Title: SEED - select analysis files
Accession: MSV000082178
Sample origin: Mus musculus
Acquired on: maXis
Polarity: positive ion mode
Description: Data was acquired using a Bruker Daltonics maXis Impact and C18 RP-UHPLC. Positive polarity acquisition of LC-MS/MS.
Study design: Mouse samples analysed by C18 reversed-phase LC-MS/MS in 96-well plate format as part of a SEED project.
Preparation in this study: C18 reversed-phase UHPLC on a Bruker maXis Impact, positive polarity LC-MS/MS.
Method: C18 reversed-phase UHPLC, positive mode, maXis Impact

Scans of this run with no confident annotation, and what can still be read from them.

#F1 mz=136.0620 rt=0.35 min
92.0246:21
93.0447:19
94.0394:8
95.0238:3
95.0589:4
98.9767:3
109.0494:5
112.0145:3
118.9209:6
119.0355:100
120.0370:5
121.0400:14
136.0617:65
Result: Precursor loses NH3 to 119.0355. Best ion formula, uncertain: C5H6N5+. This spectrum alone may not be enough to confirm it.

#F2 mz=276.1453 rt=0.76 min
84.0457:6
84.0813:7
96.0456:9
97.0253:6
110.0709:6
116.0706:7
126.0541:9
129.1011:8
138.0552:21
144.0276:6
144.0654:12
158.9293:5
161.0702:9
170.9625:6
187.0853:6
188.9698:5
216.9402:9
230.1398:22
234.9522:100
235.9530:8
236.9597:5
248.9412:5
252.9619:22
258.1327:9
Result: Precursor loses CH2O2 to 230.1398. Best ion formula, uncertain: C12H22NO6+. This ion alone may not settle the call. Much of the strong signal is not assigned to this ion.

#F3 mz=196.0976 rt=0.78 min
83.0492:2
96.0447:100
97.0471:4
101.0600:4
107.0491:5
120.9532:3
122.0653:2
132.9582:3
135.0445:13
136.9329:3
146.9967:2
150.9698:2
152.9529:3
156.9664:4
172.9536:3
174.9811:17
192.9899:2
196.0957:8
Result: The ion is C10H14NO3+. A better scan would help confirm this.

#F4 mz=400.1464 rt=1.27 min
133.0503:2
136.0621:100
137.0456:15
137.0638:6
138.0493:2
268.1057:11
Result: Assigned ions: 268.1057 C10H14N5O4+, 136.0621 C5H6N5+. [M+H]+ of C15H21N5O8; a weak lead is Nc1ncnc2c1ncn2C1OC(COC2OC(CO)C(O)C2O)C(O)C1O or something close to it. Likely class: Purine nucleosides.
Candidates for C15H21N5O8 [M+H]+, with the chance of each: Nc1ncnc2c1ncn2C1OC(COC2OC(CO)C(O)C2O)C(O)C1O, p=0.34 | Nc1ncnc2c1ncn2C1OC(CO)C(OC2OC(CO)C(O)C2O)C1O, p=0.18 | Nc1ncnc2c1ncn2C1OC(CO)C(O)C1OC1OC(CO)C(O)C1O, p=0.11 | Nc1ncnc2c1ncn2C1OC(COC2OCC(O)C(O)C2O)C(O)C1O, p=0.04 | OCC1OC(Nc2ncnc3c2ncn3C2OC(CO)C(O)C2O)C(O)C1O, p=0.04 | other, p=0.29

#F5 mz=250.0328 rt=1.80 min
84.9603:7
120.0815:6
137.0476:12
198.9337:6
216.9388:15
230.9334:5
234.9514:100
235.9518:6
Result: Reads as inorganic or metal-containing ion.

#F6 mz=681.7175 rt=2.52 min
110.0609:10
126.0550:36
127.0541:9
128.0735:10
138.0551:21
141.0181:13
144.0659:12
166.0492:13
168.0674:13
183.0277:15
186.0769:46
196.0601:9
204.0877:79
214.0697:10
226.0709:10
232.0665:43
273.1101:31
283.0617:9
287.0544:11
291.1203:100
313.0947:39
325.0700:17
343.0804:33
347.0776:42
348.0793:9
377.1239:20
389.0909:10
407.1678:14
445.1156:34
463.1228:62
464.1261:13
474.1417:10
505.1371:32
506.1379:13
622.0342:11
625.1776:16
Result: Small ions: 144.0659 C6H10NO3+, 127.0541 C10H7+, 110.0609 C6H8NO+.

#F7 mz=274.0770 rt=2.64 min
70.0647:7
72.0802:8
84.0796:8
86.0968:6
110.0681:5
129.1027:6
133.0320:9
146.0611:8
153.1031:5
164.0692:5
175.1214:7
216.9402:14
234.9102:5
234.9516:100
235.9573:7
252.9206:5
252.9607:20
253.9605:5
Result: Small ions: 72.0802 C4H10N+, 70.0647 C4H8N+.

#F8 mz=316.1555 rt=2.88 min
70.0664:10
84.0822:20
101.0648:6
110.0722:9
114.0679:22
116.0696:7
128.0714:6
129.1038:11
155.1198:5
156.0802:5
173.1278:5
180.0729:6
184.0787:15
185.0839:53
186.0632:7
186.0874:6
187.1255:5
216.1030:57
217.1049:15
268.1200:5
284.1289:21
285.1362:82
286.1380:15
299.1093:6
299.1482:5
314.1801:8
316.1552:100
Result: Precursor loses CH4O to 284.1289. Best ion formula, uncertain: C18H22NO4+. A better scan would help confirm this.

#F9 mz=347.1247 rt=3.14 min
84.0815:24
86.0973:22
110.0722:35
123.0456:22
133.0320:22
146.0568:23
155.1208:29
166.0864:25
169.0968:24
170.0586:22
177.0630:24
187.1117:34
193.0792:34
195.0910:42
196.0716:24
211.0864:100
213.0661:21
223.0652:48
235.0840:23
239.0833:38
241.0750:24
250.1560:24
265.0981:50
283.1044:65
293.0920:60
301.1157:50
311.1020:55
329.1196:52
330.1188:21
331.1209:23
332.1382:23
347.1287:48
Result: Precursor loses 3 H2O to 293.0920. Tentatively Nifedipine, COC(=O)C1=C(C)NC(C)=C(C(=O)OC)C1c1ccccc1[N+](=O)[O-] (C17H18N2O6, [M+H]+). Likely class: Pyridines and derivatives.
Candidates for C17H18N2O6 [M+H]+, with the chance of each: Nifedipine, COC(=O)C1=C(C)NC(C)=C(C(=O)OC)C1c1ccccc1[N+](=O)[O-], p=0.61 | O=C(O)CCC(=O)c1c(CO)c2cc(C3CCOC3)cnc2[nH]c1=O, p=0.03 | other, p=0.36

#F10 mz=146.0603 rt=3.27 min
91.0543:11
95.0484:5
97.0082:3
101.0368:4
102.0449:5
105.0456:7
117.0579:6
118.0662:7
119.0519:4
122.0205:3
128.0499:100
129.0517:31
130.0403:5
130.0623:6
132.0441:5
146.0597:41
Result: Precursor loses H2O to 128.0499. Best ion formula, uncertain: C9H8NO+. Possibly formed in the source.

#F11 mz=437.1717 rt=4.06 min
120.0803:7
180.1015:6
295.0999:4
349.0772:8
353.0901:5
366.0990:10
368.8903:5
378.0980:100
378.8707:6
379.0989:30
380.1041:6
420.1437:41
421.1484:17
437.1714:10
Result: Precursor loses C3H9N to 378.0980. Tentative formulas, best first: C24H25N2O6+ (54% of fragment height); C16H29N4O8S+ (54% of fragment height).

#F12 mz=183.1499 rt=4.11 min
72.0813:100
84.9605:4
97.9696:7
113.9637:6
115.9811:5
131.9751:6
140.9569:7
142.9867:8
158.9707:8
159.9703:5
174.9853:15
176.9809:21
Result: Best ion formula, uncertain: C10H19N2O+.

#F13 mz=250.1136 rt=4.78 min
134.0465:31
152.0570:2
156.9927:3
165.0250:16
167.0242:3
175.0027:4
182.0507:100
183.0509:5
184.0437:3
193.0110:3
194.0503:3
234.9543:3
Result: Precursor loses C5H8 to 182.0507. Small ions: 134.0465 C5H4N5+.

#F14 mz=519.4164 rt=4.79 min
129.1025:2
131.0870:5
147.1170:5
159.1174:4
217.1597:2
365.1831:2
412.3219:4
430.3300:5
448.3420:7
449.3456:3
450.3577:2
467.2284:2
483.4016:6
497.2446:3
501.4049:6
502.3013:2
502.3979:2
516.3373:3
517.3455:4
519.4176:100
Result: Precursor loses H2O to 501.4049. Peaks explained: 501.4049 C31H53N2O3+, 448.3420 C27H46NO4+, 147.1170 C11H15+. Best ion formula, uncertain: C31H55N2O4+.

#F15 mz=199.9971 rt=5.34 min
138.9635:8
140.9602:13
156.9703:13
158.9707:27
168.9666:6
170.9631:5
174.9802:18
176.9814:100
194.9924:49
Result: Reads as inorganic or metal-containing ion.

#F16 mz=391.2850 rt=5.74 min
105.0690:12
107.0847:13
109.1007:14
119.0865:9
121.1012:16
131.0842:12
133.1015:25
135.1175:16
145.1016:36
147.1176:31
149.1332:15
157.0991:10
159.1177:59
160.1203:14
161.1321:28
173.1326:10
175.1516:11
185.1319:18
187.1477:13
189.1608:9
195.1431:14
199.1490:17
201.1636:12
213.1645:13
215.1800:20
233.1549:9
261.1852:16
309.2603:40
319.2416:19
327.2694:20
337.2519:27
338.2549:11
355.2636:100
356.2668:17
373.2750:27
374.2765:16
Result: Precursor loses H2O to 373.2750, 2 H2O to 355.2636, CH2O2 + H2O to 327.2694. Likely formula C24H38O4 ([M+H]+, ion C24H39O4+). Likely class: Steroids and steroid derivatives. A better scan would help confirm this.
Candidates, with the chance of each: CC(CCC(=O)O)C1CCC2C3CC(=O)C4CC(O)CCC4(C)C3CCC12C as [M+H]+, p=0.14 | 3beta,7beta-Dihydroxychol-5-en-24-oic Acid, CC(CCC(=O)O)C1CCC2C3C(O)C=C4CC(O)CCC4(C)C3CCC12C as [M+H]+, p=0.06 | Muricholic acid, CC(CCC(=O)O)C1CCC2C3C(O)C(O)C4CC(O)CCC4(C)C3CCC12C as [M+H-H2O]+, p=0.04 | 12alpha-hydroxy-3-oxo-5beta-cholan-24-oate, CC(CCC(=O)O)C1CCC2C3CCC4CC(=O)CCC4(C)C3CC(O)C12C as [M+H]+, p=0.03 | other, p=0.73
